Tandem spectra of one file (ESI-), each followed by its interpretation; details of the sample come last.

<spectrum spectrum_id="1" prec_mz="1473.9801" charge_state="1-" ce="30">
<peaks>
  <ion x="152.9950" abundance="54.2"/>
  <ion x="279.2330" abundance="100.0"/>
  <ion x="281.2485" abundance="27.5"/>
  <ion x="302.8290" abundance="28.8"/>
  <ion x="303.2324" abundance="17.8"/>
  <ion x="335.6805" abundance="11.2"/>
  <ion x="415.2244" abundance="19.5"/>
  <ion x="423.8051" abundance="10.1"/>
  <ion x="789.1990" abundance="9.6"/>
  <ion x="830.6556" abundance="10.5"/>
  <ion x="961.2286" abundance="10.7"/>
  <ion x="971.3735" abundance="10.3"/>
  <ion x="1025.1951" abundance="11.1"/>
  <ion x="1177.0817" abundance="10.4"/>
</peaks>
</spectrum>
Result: Tentative composition C83H143O17P2-. Likely class: Glycerophospholipids. (p = 0.77). tR 18.8 min.
Peaks: 152.9950 = C3H6O5P-; 279.2330 = C18H31O2-; 281.2485 = C18H33O2-; 303.2324 = C20H31O2-; 415.2244 = C21H36O6P-

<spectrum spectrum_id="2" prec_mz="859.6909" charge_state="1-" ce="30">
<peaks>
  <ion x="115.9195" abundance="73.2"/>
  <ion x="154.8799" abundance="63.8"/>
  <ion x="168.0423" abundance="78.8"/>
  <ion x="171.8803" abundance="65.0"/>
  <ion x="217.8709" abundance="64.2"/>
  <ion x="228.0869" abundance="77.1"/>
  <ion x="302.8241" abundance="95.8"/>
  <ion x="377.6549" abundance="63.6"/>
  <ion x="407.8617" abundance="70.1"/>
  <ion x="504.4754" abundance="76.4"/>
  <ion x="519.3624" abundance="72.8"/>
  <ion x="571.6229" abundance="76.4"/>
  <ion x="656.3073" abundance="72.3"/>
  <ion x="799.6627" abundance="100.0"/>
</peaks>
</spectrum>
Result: Tentative composition C48H96N2O8P-. Some main peaks are unassigned, so the spectrum may be mixed. tR 18.2 min.

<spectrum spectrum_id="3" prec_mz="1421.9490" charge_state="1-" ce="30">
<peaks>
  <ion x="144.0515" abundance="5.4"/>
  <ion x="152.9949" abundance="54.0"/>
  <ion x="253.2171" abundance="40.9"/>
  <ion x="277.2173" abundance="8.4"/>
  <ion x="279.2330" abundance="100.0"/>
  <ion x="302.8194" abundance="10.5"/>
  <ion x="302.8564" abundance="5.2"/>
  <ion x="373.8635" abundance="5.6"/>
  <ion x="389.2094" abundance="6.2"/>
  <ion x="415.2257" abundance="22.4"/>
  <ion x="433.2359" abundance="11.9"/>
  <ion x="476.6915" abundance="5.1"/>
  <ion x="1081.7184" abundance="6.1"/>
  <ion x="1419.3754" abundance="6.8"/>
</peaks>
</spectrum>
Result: Tentative composition C79H139O17P2-. Likely class: Glycerophospholipids. (p = 0.80). tR 18.5 min.
Peaks: 152.9949 = C3H6O5P-; 253.2171 = C16H29O2-; 277.2173 = C18H29O2-; 279.2330 = C18H31O2-; 389.2094 = C19H34O6P-; 415.2257 = C21H36O6P-; 433.2359 = C21H38O7P-

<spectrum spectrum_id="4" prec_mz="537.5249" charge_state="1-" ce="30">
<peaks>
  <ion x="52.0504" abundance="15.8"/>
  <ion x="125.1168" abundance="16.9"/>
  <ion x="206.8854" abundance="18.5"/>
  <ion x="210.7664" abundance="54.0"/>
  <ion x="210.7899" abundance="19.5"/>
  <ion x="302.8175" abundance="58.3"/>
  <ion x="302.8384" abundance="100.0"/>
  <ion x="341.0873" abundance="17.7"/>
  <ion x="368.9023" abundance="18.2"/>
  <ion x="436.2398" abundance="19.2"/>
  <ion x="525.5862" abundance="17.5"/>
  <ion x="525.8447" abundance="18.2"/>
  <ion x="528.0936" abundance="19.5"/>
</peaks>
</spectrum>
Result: Reads as inorganic or metal-containing ion. (p = 0.65). tR 18.6 min.

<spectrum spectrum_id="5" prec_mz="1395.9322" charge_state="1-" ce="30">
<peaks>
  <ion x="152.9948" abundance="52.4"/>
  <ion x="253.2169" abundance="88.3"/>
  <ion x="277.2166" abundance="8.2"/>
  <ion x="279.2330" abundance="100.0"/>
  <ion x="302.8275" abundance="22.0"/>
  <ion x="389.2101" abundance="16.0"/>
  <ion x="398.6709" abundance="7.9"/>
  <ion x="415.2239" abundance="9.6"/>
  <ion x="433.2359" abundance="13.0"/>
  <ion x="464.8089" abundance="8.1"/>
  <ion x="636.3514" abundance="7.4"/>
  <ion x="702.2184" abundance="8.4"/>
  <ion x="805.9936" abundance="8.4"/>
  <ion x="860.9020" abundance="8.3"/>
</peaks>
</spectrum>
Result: Tentative composition C77H137O17P2-. Likely class: Glycerophospholipids. (p = 0.79). tR 18.4 min.
Peaks: 152.9948 = C3H6O5P-; 253.2169 = C16H29O2-; 277.2166 = C18H29O2-; 279.2330 = C18H31O2-; 389.2101 = C19H34O6P-; 415.2239 = C21H36O6P-; 433.2359 = C21H38O7P-

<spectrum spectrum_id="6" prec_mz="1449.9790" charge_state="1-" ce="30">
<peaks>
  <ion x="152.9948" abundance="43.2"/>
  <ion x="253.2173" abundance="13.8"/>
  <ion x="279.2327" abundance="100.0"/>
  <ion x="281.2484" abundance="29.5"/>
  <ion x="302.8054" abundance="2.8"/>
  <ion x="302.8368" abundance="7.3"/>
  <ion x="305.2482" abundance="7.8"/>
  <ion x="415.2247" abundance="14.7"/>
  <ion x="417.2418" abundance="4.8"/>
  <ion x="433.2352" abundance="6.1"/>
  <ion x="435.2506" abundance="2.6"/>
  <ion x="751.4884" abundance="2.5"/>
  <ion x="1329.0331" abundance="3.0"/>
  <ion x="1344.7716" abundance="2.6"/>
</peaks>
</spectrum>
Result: Likely formula C81H144O17P2 ([M-H]-, ion C81H143O17P2-). Likely class: Glycerophospholipids. (p = 0.71). tR 19.0 min.
Peaks: 152.9948 = C3H6O5P-; 253.2173 = C16H29O2-; 279.2327 = C18H31O2-; 281.2484 = C18H33O2-; 305.2482 = C20H33O2-; 415.2247 = C21H36O6P-; 417.2418 = C21H38O6P-; 433.2352 = C21H38O7P-

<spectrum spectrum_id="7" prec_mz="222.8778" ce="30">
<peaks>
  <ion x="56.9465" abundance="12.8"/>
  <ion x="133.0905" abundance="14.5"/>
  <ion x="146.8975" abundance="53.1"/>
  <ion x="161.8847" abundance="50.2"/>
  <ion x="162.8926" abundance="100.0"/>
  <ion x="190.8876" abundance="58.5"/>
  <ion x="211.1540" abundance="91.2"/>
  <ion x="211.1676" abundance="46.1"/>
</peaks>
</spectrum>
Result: Reads as inorganic or metal-containing ion. (p = 0.80). tR 18.8 min.

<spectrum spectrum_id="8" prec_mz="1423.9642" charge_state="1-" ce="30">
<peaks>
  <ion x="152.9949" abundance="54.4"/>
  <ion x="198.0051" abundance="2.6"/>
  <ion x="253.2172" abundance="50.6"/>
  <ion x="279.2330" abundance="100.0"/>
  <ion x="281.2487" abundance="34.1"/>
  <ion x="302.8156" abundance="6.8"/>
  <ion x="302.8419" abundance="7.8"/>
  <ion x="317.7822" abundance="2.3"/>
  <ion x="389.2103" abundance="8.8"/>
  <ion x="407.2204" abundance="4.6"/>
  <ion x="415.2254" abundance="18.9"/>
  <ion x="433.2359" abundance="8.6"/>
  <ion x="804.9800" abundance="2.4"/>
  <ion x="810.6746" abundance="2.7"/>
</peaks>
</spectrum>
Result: Likely formula C79H142O17P2 ([M-H]-, ion C79H141O17P2-). Likely class: Glycerophospholipids. (p = 0.79). tR 18.9 min.
Peaks: 152.9949 = C3H6O5P-; 253.2172 = C16H29O2-; 279.2330 = C18H31O2-; 281.2487 = C18H33O2-; 389.2103 = C19H34O6P-; 407.2204 = C19H36O7P-; 415.2254 = C21H36O6P-; 433.2359 = C21H38O7P-

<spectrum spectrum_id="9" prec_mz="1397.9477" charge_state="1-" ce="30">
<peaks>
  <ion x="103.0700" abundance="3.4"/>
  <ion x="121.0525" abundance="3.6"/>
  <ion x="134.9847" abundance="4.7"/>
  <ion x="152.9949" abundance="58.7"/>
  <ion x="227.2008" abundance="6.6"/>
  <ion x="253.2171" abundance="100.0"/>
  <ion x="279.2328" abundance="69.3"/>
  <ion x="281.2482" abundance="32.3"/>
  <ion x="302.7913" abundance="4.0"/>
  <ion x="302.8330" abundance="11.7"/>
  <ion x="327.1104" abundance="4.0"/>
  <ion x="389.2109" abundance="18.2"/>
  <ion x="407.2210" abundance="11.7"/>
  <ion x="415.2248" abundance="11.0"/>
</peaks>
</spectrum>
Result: Tentative composition C77H139O17P2-. (p = 0.53). tR 18.8 min.
Peaks: 134.9847 = C3H4O4P-; 152.9949 = C3H6O5P-; 227.2008 = C14H27O2-; 253.2171 = C16H29O2-; 279.2328 = C18H31O2-; 281.2482 = C18H33O2-; 389.2109 = C26H29O3-; 407.2210 = C19H36O7P-; 415.2248 = C21H36O6P-

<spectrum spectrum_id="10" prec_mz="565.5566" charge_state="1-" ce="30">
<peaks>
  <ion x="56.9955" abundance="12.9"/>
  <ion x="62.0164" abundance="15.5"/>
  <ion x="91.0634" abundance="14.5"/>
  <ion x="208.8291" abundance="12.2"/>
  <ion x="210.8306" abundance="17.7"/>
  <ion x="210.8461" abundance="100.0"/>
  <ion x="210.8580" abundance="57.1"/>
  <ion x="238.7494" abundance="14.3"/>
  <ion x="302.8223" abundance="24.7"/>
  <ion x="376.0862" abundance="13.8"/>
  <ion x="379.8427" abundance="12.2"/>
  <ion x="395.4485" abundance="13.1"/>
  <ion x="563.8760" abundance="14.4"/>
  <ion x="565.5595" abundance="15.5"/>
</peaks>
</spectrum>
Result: Reads as inorganic or metal-containing ion. (p = 0.65). tR 19.1 min.

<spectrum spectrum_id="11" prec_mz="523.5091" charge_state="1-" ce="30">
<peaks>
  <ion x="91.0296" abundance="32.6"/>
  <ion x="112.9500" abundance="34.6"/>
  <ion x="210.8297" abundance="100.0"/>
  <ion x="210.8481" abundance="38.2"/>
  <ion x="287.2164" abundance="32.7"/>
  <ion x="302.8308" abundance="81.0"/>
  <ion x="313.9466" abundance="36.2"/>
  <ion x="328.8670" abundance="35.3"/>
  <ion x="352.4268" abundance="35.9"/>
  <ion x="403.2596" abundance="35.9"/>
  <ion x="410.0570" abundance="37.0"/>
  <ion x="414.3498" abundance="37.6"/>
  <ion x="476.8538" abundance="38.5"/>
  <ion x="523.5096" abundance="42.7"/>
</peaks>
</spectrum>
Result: Reads as inorganic or metal-containing ion. (p = 0.65). tR 18.5 min.

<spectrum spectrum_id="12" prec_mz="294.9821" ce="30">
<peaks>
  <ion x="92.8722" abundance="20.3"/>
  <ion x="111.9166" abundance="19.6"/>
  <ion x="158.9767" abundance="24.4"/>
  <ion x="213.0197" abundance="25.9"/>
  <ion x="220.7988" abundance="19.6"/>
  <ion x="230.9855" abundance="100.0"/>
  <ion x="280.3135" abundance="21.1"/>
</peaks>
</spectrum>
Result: Reads as inorganic or metal-containing ion. (p = 0.65). tR 19.0 min.

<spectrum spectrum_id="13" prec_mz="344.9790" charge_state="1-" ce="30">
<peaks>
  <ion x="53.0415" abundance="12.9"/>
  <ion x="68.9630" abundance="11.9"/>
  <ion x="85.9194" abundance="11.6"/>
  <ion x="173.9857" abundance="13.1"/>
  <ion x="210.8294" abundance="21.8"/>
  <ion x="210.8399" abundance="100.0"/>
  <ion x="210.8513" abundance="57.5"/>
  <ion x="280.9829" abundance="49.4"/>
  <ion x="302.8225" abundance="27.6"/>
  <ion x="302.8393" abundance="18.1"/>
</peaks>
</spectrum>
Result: Reads as inorganic or metal-containing ion. (p = 0.65). tR 18.3 min.

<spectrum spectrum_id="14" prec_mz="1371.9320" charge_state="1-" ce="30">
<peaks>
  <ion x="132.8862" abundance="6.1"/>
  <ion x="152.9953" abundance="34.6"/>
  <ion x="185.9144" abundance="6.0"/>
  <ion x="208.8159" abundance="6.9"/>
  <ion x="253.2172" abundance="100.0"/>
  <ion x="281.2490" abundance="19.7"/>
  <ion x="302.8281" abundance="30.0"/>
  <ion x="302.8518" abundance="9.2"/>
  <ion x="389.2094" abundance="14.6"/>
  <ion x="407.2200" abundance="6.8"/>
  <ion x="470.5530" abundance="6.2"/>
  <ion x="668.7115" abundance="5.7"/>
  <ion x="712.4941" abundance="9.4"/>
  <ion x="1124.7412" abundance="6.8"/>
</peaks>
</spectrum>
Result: Tentative composition C75H137O17P2-. (p = 0.59). tR 18.6 min.
Peaks: 152.9953 = C3H6O5P-; 253.2172 = C16H29O2-; 281.2490 = C18H33O2-; 389.2094 = C19H34O6P-; 407.2200 = C19H36O7P-

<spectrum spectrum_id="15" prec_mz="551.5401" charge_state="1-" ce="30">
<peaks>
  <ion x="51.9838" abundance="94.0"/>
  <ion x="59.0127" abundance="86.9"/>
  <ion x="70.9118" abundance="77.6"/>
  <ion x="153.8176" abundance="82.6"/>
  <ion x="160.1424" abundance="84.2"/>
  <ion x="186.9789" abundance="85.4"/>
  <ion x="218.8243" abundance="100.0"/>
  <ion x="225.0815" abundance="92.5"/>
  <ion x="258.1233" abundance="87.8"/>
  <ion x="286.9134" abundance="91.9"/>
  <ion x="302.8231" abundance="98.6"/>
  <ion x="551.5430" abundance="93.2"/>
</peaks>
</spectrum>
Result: Reads as inorganic or metal-containing ion. (p = 0.65). tR 18.8 min.

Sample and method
Mass spectrometer: Thermo Q Exactive HF-X Orbitrap
Run type: pooled QC
Method: data-dependent MS2, negative mode
Sample: chromatography: Reversed phase; Thermo Accucore C30 (150 x 2.1mm,2.6um); material: Hep3B Cells
Study: Hep3B PNPLA3 wild type and PNPLA3(I148M) lipidomics
